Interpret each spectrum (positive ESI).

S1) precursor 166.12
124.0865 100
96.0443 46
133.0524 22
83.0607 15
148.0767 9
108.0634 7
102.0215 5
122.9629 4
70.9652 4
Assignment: Small ions: 124.0865 C6H10N3+. No formula scored well. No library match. RT 360 s.

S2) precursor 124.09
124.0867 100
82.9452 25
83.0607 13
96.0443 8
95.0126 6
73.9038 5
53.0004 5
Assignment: No formula scored well. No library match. RT 359 s.

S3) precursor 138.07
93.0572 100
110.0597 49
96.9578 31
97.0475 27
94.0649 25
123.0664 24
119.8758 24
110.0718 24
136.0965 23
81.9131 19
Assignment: No formula scored well. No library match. RT 359 s.

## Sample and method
Organism: Homo sapiens
Acquired on: Q Exactive
Clinical group: resistant hypertension patients
Method: pHILIC, Q Exactive, positive mode MS/MS
Smoking: Smoker
Material: urine
Extract: chloroform/methanol/water (1:3:1)
Data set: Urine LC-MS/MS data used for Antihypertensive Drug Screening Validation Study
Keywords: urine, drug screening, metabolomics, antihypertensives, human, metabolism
